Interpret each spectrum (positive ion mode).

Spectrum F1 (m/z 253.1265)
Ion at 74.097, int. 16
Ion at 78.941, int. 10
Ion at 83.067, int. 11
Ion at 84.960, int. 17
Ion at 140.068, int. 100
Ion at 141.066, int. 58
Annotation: No confident match or formula. It comes off at 1.1 min. Energy setting: 40.

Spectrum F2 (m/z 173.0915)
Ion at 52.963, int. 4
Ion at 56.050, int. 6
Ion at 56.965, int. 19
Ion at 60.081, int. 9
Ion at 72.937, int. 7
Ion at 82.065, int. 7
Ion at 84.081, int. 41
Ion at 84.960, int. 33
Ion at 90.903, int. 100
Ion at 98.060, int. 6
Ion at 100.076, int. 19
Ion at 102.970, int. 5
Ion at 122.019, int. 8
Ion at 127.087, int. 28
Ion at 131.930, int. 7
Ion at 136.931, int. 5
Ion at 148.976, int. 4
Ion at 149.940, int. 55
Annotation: Ion formula C7H13N2O3+; adduct and structure open. This scan alone may not settle the call. Much of the strong signal is not assigned to this ion. It comes off at 1.0 min. Energy setting: 40.

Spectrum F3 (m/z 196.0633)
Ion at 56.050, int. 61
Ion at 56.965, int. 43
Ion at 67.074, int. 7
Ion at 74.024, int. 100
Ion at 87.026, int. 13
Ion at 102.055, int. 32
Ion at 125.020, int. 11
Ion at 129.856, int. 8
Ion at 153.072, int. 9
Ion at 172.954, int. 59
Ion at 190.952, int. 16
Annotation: Best ion formula, uncertain: C6H14NO4S+. It comes off at 1.1 min. Energy setting: 40.
Peak formulas, by exact mass: 56.050: C3H6N+; 74.024: C2H4NO2+; 87.026: C4H7S+; 102.055: C4H8NO2+
Ranked candidates for C6H13NO4S [M+H]+: 0.14 2-amino-4-ethylsulfonylbutanoic acid, CCS(=O)(=O)CCC(N)C(=O)O; 0.86 not listed

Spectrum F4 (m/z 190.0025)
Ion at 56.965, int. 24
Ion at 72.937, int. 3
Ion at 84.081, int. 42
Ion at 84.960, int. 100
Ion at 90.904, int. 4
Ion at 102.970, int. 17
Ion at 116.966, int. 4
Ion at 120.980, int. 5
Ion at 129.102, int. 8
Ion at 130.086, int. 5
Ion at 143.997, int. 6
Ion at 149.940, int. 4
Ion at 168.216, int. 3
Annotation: Reads as inorganic or metal-containing ion. It comes off at 1.0 min. Energy setting: 40.

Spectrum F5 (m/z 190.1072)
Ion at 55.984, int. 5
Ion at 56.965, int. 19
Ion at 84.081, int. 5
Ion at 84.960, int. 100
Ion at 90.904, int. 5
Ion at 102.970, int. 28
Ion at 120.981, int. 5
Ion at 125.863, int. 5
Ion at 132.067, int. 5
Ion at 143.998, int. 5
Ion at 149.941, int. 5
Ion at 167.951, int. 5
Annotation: Best ion formula, uncertain: C8H16NO4+. Much of the strong signal is not assigned to this ion. It comes off at 1.1 min. Energy setting: 40.

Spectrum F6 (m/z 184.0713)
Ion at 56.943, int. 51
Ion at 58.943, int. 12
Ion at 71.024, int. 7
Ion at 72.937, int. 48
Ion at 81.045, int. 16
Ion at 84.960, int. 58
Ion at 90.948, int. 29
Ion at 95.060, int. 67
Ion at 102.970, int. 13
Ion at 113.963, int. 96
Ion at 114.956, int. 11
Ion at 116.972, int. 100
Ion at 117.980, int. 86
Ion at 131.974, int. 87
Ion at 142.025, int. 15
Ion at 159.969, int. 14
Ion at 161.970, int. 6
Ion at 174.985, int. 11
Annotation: Losses from the precursor: C3H6 to 142.025. It comes off at 1.0 min. Energy setting: 40.

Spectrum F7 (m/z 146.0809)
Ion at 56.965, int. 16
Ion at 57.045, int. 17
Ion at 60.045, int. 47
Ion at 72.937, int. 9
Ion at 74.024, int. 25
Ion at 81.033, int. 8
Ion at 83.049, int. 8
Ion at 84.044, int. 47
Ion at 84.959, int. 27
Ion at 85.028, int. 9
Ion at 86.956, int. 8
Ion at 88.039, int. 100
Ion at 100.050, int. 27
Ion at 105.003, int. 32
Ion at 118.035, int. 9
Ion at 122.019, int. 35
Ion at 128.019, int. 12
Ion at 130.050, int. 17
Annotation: Likely formula C6H11NO3 ([M+H]+, ion C6H12NO3+). It comes off at 1.0 min. Energy setting: 40.
Peak formulas, by exact mass: 60.045: C2H6NO+; 74.024: C2H4NO2+; 81.033: C5H5O+; 83.049: C5H7O+; 84.044: C4H6NO+; 85.028: C4H5O2+; 88.039: C3H6NO2+; 130.050: C5H8NO3+

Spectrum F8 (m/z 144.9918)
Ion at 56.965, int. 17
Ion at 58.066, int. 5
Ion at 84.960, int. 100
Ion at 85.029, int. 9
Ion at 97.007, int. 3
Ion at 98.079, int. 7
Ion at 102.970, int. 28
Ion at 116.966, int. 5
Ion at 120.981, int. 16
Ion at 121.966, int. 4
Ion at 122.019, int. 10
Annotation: Reads as inorganic or metal-containing ion. The spectrum may be mixed. It comes off at 1.0 min. Energy setting: 40.

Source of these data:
Source: Canis lupus familiaris
MS platform: Thermo Q Exactive Orbitrap
Run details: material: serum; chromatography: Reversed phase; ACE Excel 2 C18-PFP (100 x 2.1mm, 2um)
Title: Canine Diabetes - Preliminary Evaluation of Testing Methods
